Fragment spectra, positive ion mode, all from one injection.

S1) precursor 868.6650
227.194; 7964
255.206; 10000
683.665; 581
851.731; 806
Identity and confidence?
The ion is C46H94NO13+. This scan alone may not settle the call. Some main peaks are unassigned, so the spectrum may be mixed. Retention time: 44.2 min.

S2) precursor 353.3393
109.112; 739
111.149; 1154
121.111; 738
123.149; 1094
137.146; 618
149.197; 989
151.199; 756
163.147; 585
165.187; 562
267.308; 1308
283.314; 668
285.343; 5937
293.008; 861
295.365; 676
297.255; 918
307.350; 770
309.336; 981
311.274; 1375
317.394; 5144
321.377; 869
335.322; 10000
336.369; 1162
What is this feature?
The ion is C23H45O2+. This scan alone may not settle the call. Retention time: 44.3 min.

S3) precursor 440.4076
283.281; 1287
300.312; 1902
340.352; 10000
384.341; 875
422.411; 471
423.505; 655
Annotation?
Tentative composition C27H54NO3+. This scan alone may not settle the call. Some main peaks are unassigned, so the spectrum may be mixed. Retention time: 44.4 min.

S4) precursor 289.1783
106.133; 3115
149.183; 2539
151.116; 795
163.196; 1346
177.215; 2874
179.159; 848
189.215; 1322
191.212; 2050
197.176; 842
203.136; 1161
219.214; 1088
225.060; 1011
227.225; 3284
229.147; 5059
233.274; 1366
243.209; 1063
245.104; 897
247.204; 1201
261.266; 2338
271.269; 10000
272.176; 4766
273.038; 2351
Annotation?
Tentative composition C18H25O3+. This ion alone may not settle the call. Some main peaks are unassigned, so the spectrum may be mixed. Retention time: 44.5 min.

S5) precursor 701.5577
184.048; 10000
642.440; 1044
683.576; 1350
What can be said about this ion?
Tentative composition C39H78N2O6P+. This scan alone may not settle the call. Retention time: 44.6 min.

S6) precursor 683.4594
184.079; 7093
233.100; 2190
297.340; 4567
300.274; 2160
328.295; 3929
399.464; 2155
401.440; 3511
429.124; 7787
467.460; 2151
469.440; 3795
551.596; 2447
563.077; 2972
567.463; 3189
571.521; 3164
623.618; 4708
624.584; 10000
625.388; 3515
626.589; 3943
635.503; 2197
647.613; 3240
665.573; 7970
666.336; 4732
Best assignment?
The ion is C40H63N2O7+. This ion alone may not settle the call. Some main peaks are unassigned, so the spectrum may be mixed. Retention time: 44.7 min.

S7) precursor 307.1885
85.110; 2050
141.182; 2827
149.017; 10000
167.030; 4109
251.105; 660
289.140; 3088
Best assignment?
The ion is C18H27O4+. This scan alone may not settle the call. Some main peaks are unassigned, so the spectrum may be mixed. Retention time: 44.7 min.

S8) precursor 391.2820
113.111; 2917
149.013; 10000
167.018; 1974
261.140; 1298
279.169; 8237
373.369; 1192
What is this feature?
The ion is C24H39O4+. This scan alone may not settle the call. Some main peaks are unassigned, so the spectrum may be mixed. Retention time: 44.9 min.

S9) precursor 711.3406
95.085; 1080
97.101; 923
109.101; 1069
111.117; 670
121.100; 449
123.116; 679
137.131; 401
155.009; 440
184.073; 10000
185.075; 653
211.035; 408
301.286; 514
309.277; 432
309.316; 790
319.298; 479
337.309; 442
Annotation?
Fragments with one fitting formula: 123.116 C9H15+, 111.117 C8H15+, 109.101 C8H13+, 97.101 C7H13+, 95.085 C7H11+. Retention time: 45.0 min.

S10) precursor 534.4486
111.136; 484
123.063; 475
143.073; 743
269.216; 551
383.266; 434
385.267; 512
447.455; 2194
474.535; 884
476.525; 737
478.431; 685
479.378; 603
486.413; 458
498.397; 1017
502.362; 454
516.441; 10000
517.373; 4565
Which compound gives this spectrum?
The ion is C33H60NO4+. Retention time: 45.1 min.

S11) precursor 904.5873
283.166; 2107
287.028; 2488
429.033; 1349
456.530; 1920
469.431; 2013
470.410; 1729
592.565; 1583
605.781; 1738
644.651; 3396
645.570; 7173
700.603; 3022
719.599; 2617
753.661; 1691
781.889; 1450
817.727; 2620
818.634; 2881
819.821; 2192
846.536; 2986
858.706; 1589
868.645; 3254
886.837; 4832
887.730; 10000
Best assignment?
Tentative composition C47H87NO13P+. This scan alone may not settle the call. Some main peaks are unassigned, so the spectrum may be mixed. Retention time: 45.2 min.

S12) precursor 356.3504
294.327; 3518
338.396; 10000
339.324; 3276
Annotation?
The ion is C22H46NO2+. Some main peaks are unassigned, so the spectrum may be mixed. Retention time: 45.3 min.

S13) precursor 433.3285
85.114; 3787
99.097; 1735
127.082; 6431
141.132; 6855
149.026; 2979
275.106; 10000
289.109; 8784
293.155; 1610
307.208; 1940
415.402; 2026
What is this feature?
The ion is C27H45O4+. This scan alone may not settle the call. Some main peaks are unassigned, so the spectrum may be mixed. Retention time: 45.4 min.

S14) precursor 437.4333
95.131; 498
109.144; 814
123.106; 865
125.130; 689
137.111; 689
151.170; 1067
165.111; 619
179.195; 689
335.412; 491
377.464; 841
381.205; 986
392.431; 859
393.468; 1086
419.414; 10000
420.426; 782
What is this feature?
The ion is C29H57O2+. This scan alone may not settle the call. Some main peaks are unassigned, so the spectrum may be mixed. Retention time: 45.4 min.

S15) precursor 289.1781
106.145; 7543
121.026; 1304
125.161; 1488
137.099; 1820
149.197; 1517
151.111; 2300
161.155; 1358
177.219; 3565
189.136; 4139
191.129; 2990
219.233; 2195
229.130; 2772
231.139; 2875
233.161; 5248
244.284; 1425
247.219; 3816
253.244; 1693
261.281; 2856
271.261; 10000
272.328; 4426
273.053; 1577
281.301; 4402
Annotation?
Tentative composition C18H25O3+. Some main peaks are unassigned, so the spectrum may be mixed. Retention time: 45.5 min.

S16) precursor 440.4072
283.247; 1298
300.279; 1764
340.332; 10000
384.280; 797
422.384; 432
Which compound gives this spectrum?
The ion is C27H54NO3+. This scan alone may not settle the call. Estimated probability 0.97. Retention time: 45.5 min.

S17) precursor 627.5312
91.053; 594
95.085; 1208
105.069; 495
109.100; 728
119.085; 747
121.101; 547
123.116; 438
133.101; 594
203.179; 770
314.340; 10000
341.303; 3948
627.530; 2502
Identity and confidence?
Tentative composition C41H71O4+. Some main peaks are unassigned, so the spectrum may be mixed. Retention time: 45.6 min.

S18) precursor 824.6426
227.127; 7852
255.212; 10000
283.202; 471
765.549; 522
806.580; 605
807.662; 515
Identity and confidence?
The ion is C44H90NO12+. This scan alone may not settle the call. Retention time: 45.8 min.

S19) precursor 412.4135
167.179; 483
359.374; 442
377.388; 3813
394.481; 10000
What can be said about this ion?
Tentative composition C26H54NO2+. Some main peaks are unassigned, so the spectrum may be mixed. Retention time: 45.9 min.

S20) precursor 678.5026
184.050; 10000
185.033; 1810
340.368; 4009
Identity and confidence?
Tentative composition C36H73NO8P+. This scan alone may not settle the call. Estimated probability 0.65. Retention time: 46.1 min.
Peak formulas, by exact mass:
  184.050 C12H8O2+•

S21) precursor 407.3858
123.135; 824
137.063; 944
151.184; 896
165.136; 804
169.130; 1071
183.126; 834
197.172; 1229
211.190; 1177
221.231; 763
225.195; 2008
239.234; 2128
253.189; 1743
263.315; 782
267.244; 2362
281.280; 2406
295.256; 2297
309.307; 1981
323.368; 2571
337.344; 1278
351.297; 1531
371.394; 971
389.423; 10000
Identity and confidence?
The ion is C27H51O2+. This scan alone may not settle the call. Some main peaks are unassigned, so the spectrum may be mixed. Retention time: 46.1 min.

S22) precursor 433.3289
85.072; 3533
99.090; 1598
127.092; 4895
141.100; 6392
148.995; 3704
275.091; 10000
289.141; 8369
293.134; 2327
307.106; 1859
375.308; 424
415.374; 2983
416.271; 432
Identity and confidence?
The ion is C27H45O4+. This scan alone may not settle the call. Some main peaks are unassigned, so the spectrum may be mixed. Retention time: 46.5 min.

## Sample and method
Sample origin: Homo sapiens
Acquired on: LTQ Orbitrap Velos
Study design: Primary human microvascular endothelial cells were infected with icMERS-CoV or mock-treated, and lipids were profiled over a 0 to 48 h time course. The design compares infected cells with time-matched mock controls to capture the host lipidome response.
Treatment: icMERS-CoV infection
Time: 36 h
Method: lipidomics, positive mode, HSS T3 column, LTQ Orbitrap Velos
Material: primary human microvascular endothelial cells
Extract: MPLEx chloroform phase (lipids)
Study: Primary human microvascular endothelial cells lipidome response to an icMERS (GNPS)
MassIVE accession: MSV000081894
